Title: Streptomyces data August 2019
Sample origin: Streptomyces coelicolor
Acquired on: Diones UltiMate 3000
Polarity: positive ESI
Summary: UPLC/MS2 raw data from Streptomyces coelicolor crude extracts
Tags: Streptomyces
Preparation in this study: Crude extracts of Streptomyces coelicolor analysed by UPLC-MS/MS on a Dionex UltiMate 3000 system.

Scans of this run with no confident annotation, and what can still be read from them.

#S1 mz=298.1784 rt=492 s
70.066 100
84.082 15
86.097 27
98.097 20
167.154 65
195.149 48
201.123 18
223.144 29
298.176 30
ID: Low-mass fragments fit 98.097 C6H12N+, 86.097 C5H12N+, 84.082 C5H10N+, 70.066 C4H8N+. No confident formula. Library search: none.

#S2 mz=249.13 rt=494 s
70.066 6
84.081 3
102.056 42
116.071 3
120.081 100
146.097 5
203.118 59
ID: Low-mass fragments fit 70.066 C4H8N+. No confident formula. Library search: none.

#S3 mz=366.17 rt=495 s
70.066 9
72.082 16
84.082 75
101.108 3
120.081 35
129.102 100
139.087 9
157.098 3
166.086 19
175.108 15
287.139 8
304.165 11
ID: Low-mass fragments fit 84.082 C5H10N+, 72.082 C4H10N+, 70.066 C4H8N+. No confident formula. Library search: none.

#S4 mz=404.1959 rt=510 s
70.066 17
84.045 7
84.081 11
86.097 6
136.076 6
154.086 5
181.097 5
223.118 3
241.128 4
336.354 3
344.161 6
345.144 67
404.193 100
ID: Low-mass fragments fit 86.097 C5H12N+, 84.081 C5H10N+, 84.045 C4H6NO+, 70.066 C4H8N+. No confident formula. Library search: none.

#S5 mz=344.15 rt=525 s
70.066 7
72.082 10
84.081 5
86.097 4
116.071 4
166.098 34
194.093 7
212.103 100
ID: Low-mass fragments fit 84.081 C5H10N+, 72.082 C4H10N+, 70.066 C4H8N+. No confident formula. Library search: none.

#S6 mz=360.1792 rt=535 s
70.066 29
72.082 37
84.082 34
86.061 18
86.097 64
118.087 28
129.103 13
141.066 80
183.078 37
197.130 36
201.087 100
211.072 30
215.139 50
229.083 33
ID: Low-mass fragments fit 118.087 C5H12NO2+, 86.097 C5H12N+, 86.061 C4H8NO+, 84.082 C5H10N+, 72.082 C4H10N+, 70.066 C4H8N+. No confident formula. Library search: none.

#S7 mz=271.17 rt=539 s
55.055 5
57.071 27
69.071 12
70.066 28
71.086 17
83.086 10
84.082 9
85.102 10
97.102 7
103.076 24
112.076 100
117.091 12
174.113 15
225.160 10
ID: Low-mass fragments fit 97.102 C7H13+, 85.102 C6H13+, 84.082 C5H10N+, 83.086 C6H11+, 71.086 C5H11+, 70.066 C4H8N+, 69.071 C5H9+, 57.071 C4H9+, 55.055 C4H7+. No confident formula. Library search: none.

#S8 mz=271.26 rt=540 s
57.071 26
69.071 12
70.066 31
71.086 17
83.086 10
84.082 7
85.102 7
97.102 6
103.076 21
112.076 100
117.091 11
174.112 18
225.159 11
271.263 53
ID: Low-mass fragments fit 71.086 C5H11+, 70.066 C4H8N+, 69.071 C5H9+, 57.071 C4H9+. No confident formula. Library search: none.

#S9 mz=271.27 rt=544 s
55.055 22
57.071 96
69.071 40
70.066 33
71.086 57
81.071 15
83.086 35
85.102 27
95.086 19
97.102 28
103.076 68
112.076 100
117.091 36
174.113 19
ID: Low-mass fragments fit 71.086 C5H11+, 70.066 C4H8N+, 69.071 C5H9+, 57.071 C4H9+, 55.055 C4H7+. No confident formula. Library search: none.

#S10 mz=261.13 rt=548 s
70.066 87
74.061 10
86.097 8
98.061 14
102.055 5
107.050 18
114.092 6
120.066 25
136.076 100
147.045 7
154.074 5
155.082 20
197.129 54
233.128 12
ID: Low-mass fragments fit 86.097 C5H12N+, 74.061 C3H8NO+, 70.066 C4H8N+. No confident formula. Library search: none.

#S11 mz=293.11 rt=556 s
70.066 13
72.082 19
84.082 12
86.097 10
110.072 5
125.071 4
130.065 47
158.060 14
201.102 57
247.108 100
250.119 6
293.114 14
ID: Low-mass fragments fit 86.097 C5H12N+, 84.082 C5H10N+, 72.082 C4H10N+, 70.066 C4H8N+. No confident formula. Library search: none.

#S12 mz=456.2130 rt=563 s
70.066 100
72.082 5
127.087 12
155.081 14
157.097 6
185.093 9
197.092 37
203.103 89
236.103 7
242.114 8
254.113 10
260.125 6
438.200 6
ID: Low-mass fragments fit 70.066 C4H8N+. No confident formula. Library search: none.

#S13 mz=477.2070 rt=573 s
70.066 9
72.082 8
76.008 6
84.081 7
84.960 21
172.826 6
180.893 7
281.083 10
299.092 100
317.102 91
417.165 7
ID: Low-mass fragments fit 84.081 C5H10N+, 72.082 C4H10N+, 70.066 C4H8N+. No confident formula. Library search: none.

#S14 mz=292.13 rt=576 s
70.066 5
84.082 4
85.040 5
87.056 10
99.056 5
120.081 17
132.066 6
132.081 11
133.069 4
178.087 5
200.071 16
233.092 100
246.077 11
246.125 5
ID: Low-mass fragments fit 132.066 C5H10NO3+, 87.056 C3H7N2O+. No confident formula. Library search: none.

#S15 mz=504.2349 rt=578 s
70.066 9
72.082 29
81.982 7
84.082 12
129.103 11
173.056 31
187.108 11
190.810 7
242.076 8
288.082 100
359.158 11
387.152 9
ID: Low-mass fragments fit 84.082 C5H10N+, 72.082 C4H10N+, 70.066 C4H8N+. No confident formula. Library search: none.
